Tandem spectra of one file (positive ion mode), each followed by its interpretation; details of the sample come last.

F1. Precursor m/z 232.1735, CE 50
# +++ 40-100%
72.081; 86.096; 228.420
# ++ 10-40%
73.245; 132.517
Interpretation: Ion formula C11H23N2O3+; adduct and structure open. The selected precursor is its M+1 isotope peak. It comes off at 779 s.

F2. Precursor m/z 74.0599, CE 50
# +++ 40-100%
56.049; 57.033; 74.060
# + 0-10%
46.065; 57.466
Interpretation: Ion C3H8NO+, likely [M+H]+ of C3H7NO; structure open. (p = 0.89). It comes off at 777 s.
Candidates for C3H7NO [M+H]+, with the chance of each: Aminoacetone, CC(=O)CN: 0.39; Propanamide, CCC(N)=O: 0.09; 2-aminoprop-2-en-1-ol, C=C(N)CO: 0.03; not listed: 0.49
Annotated peaks: 74.060 C3H8NO+ precursor; 57.033 C3H5O+ (NH3 lost); 56.049 C3H6N+ (H2O lost); 46.065 C2H8N+ (CO lost)

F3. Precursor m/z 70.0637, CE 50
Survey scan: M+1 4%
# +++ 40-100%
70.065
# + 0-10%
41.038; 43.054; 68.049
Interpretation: Ion formula probably C4H8N+. (p = 0.88). It comes off at 781 s.
Annotated peaks: 70.065 C4H8N+ precursor; 43.054 C3H7+ (HCN lost); 41.038 C3H5+ (CH3N lost)

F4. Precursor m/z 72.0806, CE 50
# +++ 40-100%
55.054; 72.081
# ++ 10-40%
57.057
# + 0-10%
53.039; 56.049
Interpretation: Ion formula C4H10N+; adduct and structure open. Possibly formed in the source. (p = 1.00). It comes off at 780 s.
Annotated peaks: 72.081 C4H10N+ precursor; 55.054 C4H7+ (NH3 lost)

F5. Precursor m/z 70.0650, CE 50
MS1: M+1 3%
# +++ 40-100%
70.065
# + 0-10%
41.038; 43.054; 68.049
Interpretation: Ion formula C4H8N+; adduct and structure open. (p = 0.99). It comes off at 780 s.
Annotated peaks: 70.065 C4H8N+ precursor; 43.054 C3H7+ (HCN lost); 41.038 C3H5+ (CH3N lost)

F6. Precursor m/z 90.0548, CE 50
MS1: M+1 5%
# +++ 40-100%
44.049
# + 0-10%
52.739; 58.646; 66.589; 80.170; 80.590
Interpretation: Ion C3H8NO2+, likely [M+H]+ of C3H7NO2; structure open. A better scan would help confirm this. (p = 0.78). It comes off at 782 s.
Candidates for C3H7NO2 [M+H]+, with the chance of each: Sarcosine, CNCC(=O)O: 0.33; not listed: 0.67
Annotated peaks: 44.049 C2H6N+ (CH2O2 lost)

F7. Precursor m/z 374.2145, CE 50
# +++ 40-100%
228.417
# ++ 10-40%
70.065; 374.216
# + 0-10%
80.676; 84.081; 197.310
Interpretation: Ion formula probably C14H28N7O5+. A better scan would help confirm this. Some main peaks are unassigned, so the spectrum may be mixed. It comes off at 778 s.

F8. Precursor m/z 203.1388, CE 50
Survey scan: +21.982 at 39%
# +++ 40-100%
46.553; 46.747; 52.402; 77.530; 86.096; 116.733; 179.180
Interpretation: Ion formula C9H19N2O3+; adduct and structure open. A better scan would help confirm this. Some main peaks are unassigned, so the spectrum may be mixed. It comes off at 782 s.

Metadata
Organism or sample type: Escherichia coli
Instrument: Thermo Orbitrap Exploris 240
Strain: clinical isolate
Treatment: untreated growth control
Material: culture supernatant
Time: 2 h
This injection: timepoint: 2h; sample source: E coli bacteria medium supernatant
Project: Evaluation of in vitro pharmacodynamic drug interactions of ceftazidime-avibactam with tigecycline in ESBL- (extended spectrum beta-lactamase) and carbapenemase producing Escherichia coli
